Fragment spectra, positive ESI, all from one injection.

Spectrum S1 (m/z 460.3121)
86.098 38
87.045 133 C4H7O2+
89.060 999 C4H9O2+
90.064 44
131.072 38
133.086 914
134.090 77
151.077 40
177.112 261 C8H17O4+
221.138 50 C10H21O5+
247.133 53 C15H19O3+
265.143 210
371.233 35
415.254 285 C18H39O10+ (loss of C2H7N)
416.258 74
445.271 38
447.355 43
460.312 102 precursor
Call: Tentatively PEG-10EO, CCOCCOCCOCCOCCOCCOCCOCCOCCOCCO (C20H42O10, [M+NH4]+). Class: Organooxygen compounds. Confidence 0.53. Eluted at 2.1 min.
Ranked candidates for C20H42O10 [M+NH4]+: PEG-10EO, CCOCCOCCOCCOCCOCCOCCOCCOCCOCCO (0.53); other (0.47)

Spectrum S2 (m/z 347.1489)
107.049 355 C7H7O+
123.044 125 C7H7O2+
137.060 155 C8H9O2+
147.044 185 C9H7O2+
149.060 136 C9H9O2+
149.096 116
151.039 134 C8H7O3+
153.055 100 C8H9O3+
167.070 322 C9H11O3+
175.075 373 C11H11O2+
181.086 298 C10H13O3+
185.081 115 C9H13O4+
211.075 999 C14H11O2+
212.079 165
225.091 150 C15H13O2+
251.107 115 C17H15O2+ (loss of C2H8O4)
253.086 200 C16H13O3+ (loss of C3H10O3)
275.106 133 C19H15O2+ (loss of H8O4)
Call: Tentatively Oc1ccc2cc1-c1cc(ccc1O)CC(O)C(O)CC(O)C(O)C2 or a related isomer (C19H22O6, [M+H]+). Confidence 0.51. Eluted at 2.1 min.
Ranked candidates for C19H22O6 [M+H]+: Oc1ccc2cc1-c1cc(ccc1O)CC(O)C(O)CC(O)C(O)C2 (0.34); Oc1ccc2cc1-c1cc(ccc1O)CC(O)C(O)C(O)CC(O)C2 (0.08); other (0.58)

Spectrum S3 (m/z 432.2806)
87.045 64 C4H7O2+
89.060 999 C4H9O2+
90.063 55
107.071 20
133.086 717
134.089 52
151.039 46 C8H7O3+
177.112 201 C8H17O4+
178.115 23
207.138 33
221.138 35
283.175 20
303.086 88
327.200 20
371.227 25
415.253 201 C18H39O10+ (loss of NH3)
416.257 52
Call: [M+NH4]+ of C18H38O10, probably Nonaethylene glycol, OCCOCCOCCOCCOCCOCCOCCOCCOCCO. Class: Organooxygen compounds. Confidence 0.87. Eluted at 2.0 min.
Ranked candidates for C18H38O10 [M+NH4]+: Nonaethylene glycol, OCCOCCOCCOCCOCCOCCOCCOCCOCCO (0.87); other (0.13)

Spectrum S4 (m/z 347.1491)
153.055 32
185.081 66 C9H13O4+
211.075 999 C14H11O2+
212.079 169
225.091 124 C15H13O2+
233.095 37
249.091 37
251.107 124 C17H15O2+ (loss of C2H8O4)
252.110 29
253.086 192 C16H13O3+ (loss of C3H10O3)
254.089 41
257.096 70 C19H13O+ (loss of H10O5)
265.125 30
269.117 47 C17H17O3+ (loss of C2H6O3)
275.106 149 C19H15O2+ (loss of H8O4)
276.110 38
293.117 60 C19H17O3+ (loss of 3 H2O)
311.127 77 C19H19O4+ (loss of 2 H2O)
Call: Tentatively Oc1ccc2cc1-c1cc(ccc1O)CC(O)C(O)CC(O)C(O)C2 or a related isomer (C19H22O6, [M+H]+). Confidence 0.51. Eluted at 2.0 min.
Ranked candidates for C19H22O6 [M+H]+: Oc1ccc2cc1-c1cc(ccc1O)CC(O)C(O)CC(O)C(O)C2 (0.35); Oc1ccc2cc1-c1cc(ccc1O)CC(O)C(O)C(O)CC(O)C2 (0.11); other (0.54)

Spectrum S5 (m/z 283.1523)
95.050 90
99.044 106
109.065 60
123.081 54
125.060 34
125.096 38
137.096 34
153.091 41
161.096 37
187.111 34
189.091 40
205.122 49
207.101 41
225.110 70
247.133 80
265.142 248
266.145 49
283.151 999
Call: Losses from the precursor: H2O to 265.142, 2 H2O to 247.133. By mass alone: 137.096 C9H13O+, 125.060 C7H9O2+, 99.044 C5H7O2+. Candidate ion formulas, none certain: C13H24NaO5+ 0.22. Eluted at 2.2 min.

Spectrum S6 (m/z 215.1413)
81.070 114 C6H9+
85.040 196 C3H5N2O+
93.070 65 C7H9+
95.086 353 C7H11+
99.044 65 C5H7O2+
109.101 128 C8H13+
125.096 66
127.112 121 C8H15O+ (loss of C2H4N2O2)
137.096 92 C9H13O+ (loss of CH6N2O2)
151.112 95
154.123 288 C9H16NO+ (loss of CH3NO2)
155.107 816 C9H15O2+ (loss of CH4N2O)
156.112 78
179.107 118
197.116 94
198.148 69
199.112 135
215.139 999 precursor
Call: Tentative composition C10H19N2O3+. Confidence 0.80. Eluted at 2.1 min.

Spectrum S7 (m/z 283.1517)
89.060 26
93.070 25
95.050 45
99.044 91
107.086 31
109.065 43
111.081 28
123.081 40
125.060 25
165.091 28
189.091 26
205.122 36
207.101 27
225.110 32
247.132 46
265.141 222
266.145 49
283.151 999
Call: Losses from the precursor: H2O to 265.141. Candidate ion formulas, none certain: C13H24NaO5+ 0.69. Top candidate: [M+Na]+ of C13H24O5. Assuming C13H24NaO5+: main product ions: 265.141 C13H22NaO4+, 225.110 C10H18NaO4+, 205.122 C13H17O2+, 165.091 C10H13O2+, 125.060 C7H9O2+, 111.081 C7H11O+, 109.065 C7H9O+, 107.086 C8H11+, 99.044 C5H7O2+, 95.050 C6H7O+, 93.070 C7H9+, 89.060 C4H9O2+. Eluted at 1.9 min.

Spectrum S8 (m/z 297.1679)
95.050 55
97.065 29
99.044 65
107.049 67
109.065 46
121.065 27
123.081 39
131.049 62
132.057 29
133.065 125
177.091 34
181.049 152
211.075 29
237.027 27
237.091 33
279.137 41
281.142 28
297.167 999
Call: By mass alone: 121.065 C8H9O+, 99.044 C5H7O2+, 97.065 C6H9O+, 95.050 C6H7O+. Eluted at 2.1 min.

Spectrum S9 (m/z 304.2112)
95.050 150 C6H7O+
99.044 317 C5H7O2+
101.060 183 C5H9O2+
109.065 114 C7H9O+
125.096 190
137.060 482 C8H9O2+
139.039 576 C7H7O3+
143.107 238 C8H15O2+
149.096 220
181.050 290
207.138 578 C13H19O2+ (loss of C2H11NO3)
215.128 999 C11H19O4+ (loss of C4H11NO)
216.131 152
223.133 200 C13H19O3+ (loss of C2H11NO2)
225.148 450 C13H21O3+ (loss of C2H9NO2)
241.143 218 C13H21O4+ (loss of C2H9NO)
243.159 255 C13H23O4+ (loss of C2H7NO)
304.212 353 precursor
Call: Tentative composition C15H30NO5+. A better scan would help confirm this. Confidence 0.64. Eluted at 2.1 min.
Ranked candidates for C15H30NO5 [M]+: C[N+](C)(CCO)CCOC(=O)CCCCCCCC(=O)O (in silico) (0.10); other (0.90)

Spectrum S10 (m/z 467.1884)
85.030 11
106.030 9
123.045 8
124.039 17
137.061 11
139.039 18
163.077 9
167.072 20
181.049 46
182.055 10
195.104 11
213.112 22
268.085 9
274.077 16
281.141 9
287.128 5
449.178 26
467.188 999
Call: Tentative composition C21H32NaO10+. A better scan would help confirm this. Eluted at 2.0 min.

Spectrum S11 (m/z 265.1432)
95.050 102 C6H7O+
105.070 92 C8H9+
111.044 251 C6H7O2+
119.086 109 C9H11+
131.086 107 C10H11+
145.101 116 C11H13+
147.080 145 C10H11O+
159.080 177 C11H11O+
159.117 128 C12H15+
175.075 197 C11H11O2+ (loss of C4H10O2)
187.112 121 C13H15O+ (loss of C2H6O3)
189.091 155 C12H13O2+ (loss of C3H8O2)
193.086 333 C11H13O3+ (loss of C4H8O)
207.100 162
247.132 106 C15H19O3+ (loss of H2O)
249.115 393
249.150 162
265.142 999 precursor
Call: Likely formula C15H20O4 ([M+H]+, ion C15H21O4+). Confidence 0.84. Eluted at 2.2 min.

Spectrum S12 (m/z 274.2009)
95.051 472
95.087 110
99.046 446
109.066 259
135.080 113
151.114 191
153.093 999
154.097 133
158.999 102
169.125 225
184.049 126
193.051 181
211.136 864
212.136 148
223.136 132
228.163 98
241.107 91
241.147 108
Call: Tentative composition C14H28NO4+. A better scan would help confirm this. Much of the strong signal is not assigned to this ion. Eluted at 1.9 min.

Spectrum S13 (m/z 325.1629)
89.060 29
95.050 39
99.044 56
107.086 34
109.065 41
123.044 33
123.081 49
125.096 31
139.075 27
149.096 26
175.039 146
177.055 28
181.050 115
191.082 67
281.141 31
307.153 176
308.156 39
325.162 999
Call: Tentative composition C15H26NaO6+. A better scan would help confirm this. Eluted at 2.1 min.

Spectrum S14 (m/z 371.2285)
84.045 59
86.097 58
87.045 63 C4H7O2+
89.060 999 C4H9O2+
90.063 54
95.050 40
99.045 29
103.040 32
109.066 32
123.044 39
132.104 28
133.086 591
134.089 45
135.082 23
149.098 29
177.112 126 C8H17O4+
283.179 25
327.207 33
Call: [M+H]+ of C16H34O9, probably Octaethylene glycol, OCCOCCOCCOCCOCCOCCOCCOCCO. Confidence 0.89. Eluted at 2.0 min.
Ranked candidates for C16H34O9 [M+H]+: Octaethylene glycol, OCCOCCOCCOCCOCCOCCOCCOCCO (0.89); other (0.11)

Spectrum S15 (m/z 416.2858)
86.097 36
87.045 83 C4H7O2+
89.060 999 C4H9O2+
90.063 67
123.117 82 C9H15+
133.086 832
134.089 90
159.065 50 C7H11O4+
167.070 42 C9H11O3+
177.112 278 C8H17O4+
202.107 128 C9H16NO4+
216.123 195 C10H18NO4+
221.138 39
283.175 38
327.201 44 C14H31O8+ (loss of C4H11NO)
371.227 464 C16H35O9+ (loss of C2H7N)
372.230 115
416.284 110 precursor
Call: Likely formula C18H38O9 ([M+NH4]+, ion C18H42NO9+). Class: Organooxygen compounds. Confidence 0.82. Eluted at 2.0 min.
Ranked candidates for C18H38O9 [M+NH4]+: 3,6,9,12,15,18,21,24-octaoxahexacosan-1-ol, CCOCCOCCOCCOCCOCCOCCOCCOCCO (0.41); other (0.59)

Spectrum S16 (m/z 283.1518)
95.050 38 C6H7O+
99.044 48 C5H7O2+
109.065 30 C7H9O+
119.086 20 C9H11+
123.081 34
125.060 21 C7H9O2+
187.112 20 C13H15O+ (loss of H9NaO4)
189.091 21
199.112 24
205.122 22 C13H17O2+ (loss of H7NaO3)
207.101 21
217.122 21
225.110 49 C10H18NaO4+ (loss of C3H6O)
229.122 21
247.132 61
265.141 296 C13H22NaO4+ (loss of H2O)
266.145 54
283.151 999 precursor
Call: Tentative composition C13H24NaO5+. Confidence 0.57. Eluted at 2.1 min.

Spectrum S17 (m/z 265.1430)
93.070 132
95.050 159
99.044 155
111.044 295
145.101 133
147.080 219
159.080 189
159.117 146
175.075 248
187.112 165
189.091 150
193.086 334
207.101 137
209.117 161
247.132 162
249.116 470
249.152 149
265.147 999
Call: Losses from the precursor: H2O to 247.132. By mass alone: 159.117 C12H15+, 145.101 C11H13+, 111.044 C6H7O2+, 99.044 C5H7O2+, 95.050 C6H7O+, 93.070 C7H9+. Eluted at 1.9 min.

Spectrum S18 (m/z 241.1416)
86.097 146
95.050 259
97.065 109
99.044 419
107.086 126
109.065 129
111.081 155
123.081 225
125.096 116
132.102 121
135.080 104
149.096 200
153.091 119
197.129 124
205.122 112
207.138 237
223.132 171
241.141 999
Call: Losses from the precursor: H2O to 223.132. By mass alone: 132.102 C6H14NO2+, 86.097 C5H12N+. Often a marker: 86.097 (leucine or isoleucine immonium); isomers are possible. Eluted at 2.0 min.

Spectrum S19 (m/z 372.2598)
86.097 63
87.045 137 C4H7O2+
89.060 999 C4H9O2+
90.063 101
133.086 895
134.089 90
153.054 69 C8H9O3+
177.112 232 C8H17O4+
185.080 148 C9H13O4+
197.083 47
201.046 42
215.075 59
235.094 58
283.179 43
327.201 628 C14H31O8+ (loss of C2H7N)
328.123 42
328.204 129
372.259 82 precursor
Call: Likely formula C16H34O8 ([M+NH4]+, ion C16H38NO8+). Class: Organooxygen compounds. Confidence 0.85. Eluted at 1.9 min.
Ranked candidates for C16H34O8 [M+NH4]+: CCOCCOCCOCCOCCOCCOCCOCCO (0.30); CCC(O)COCCOCCOCCOCCOCCOCCO (0.05); other (0.65)

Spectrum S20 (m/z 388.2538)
87.045 40 C4H7O2+
89.060 999 C4H9O2+
90.063 48
95.086 66 C7H11+
123.080 31
133.086 704
134.089 57
149.096 46
177.112 205 C8H17O4+
178.115 23
207.138 51 C13H19O2+
208.141 25
221.138 31
283.175 33
327.201 25
371.227 263 C16H35O9+ (loss of NH3)
372.231 57
Call: [M+NH4]+ of C16H34O9, probably Octaethylene glycol, OCCOCCOCCOCCOCCOCCOCCOCCO. Class: Organooxygen compounds. Confidence 0.89. Eluted at 2.0 min.
Ranked candidates for C16H34O9 [M+NH4]+: Octaethylene glycol, OCCOCCOCCOCCOCCOCCOCCOCCO (0.89); other (0.11)

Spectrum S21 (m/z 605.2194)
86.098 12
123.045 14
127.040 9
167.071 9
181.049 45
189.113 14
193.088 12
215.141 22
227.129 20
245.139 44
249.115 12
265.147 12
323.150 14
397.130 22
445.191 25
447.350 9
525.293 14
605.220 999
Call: By mass alone: 167.071 C9H11O3+, 127.040 C6H7O3+. Eluted at 2.2 min.

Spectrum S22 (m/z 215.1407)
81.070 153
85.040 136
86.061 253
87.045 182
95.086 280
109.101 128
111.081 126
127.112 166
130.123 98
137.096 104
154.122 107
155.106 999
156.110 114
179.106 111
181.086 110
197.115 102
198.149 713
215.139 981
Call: By mass alone: 137.096 C9H13O+, 130.123 C7H16NO+, 127.112 C8H15O+, 111.081 C7H11O+, 109.101 C8H13+, 95.086 C7H11+, 87.045 C4H7O2+, 86.061 C4H8NO+, 85.040 C3H5N2O+, 81.070 C6H9+. Eluted at 2.0 min.

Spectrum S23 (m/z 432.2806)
85.029 29
87.045 51 C4H7O2+
89.060 999 C4H9O2+
90.063 52
123.044 23
131.070 22
133.086 706
134.089 55
151.039 89 C8H7O3+
177.112 205 C8H17O4+
178.115 24
221.138 36
283.175 21
303.086 155
327.201 21
371.227 21
415.253 185 C18H39O10+ (loss of NH3)
416.257 50
Call: [M+NH4]+ of C18H38O10, probably Nonaethylene glycol, OCCOCCOCCOCCOCCOCCOCCOCCOCCO. Class: Organooxygen compounds. Confidence 0.86. Eluted at 2.1 min.
Ranked candidates for C18H38O10 [M+NH4]+: Nonaethylene glycol, OCCOCCOCCOCCOCCOCCOCCOCCOCCO (0.86); other (0.14)

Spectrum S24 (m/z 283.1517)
95.050 37 C6H7O+
95.086 18 C7H11+
99.044 56 C5H7O2+
109.065 23 C7H9O+
119.086 22 C9H11+
123.080 38
125.060 18 C7H9O2+
145.101 19 C11H13+
149.096 17
165.091 19 C10H13O2+
187.112 20 C13H15O+ (loss of H9NaO4)
189.091 18
205.122 22 C13H17O2+ (loss of H7NaO3)
225.110 18 C10H18NaO4+ (loss of C3H6O)
247.132 47
265.141 273 C13H22NaO4+ (loss of H2O)
266.145 49
283.151 999 precursor
Call: Likely formula C13H24O5 ([M+Na]+, ion C13H24NaO5+). A better scan would help confirm this. Confidence 0.77. Eluted at 2.0 min.

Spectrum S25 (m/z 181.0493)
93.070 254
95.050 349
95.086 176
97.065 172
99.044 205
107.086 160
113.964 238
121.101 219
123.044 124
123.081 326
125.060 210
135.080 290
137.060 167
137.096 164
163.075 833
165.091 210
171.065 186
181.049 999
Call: Ion formula C9H9O4+; adduct and structure open. Much of the strong signal is not assigned to this ion. Eluted at 2.1 min.

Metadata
Source given for the study: environmental samples
Acquired on: Q-Exactive
Preparation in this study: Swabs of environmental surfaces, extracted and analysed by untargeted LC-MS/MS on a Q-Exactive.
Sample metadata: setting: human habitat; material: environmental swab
Project: MS Human Habitat Group 2
Accession: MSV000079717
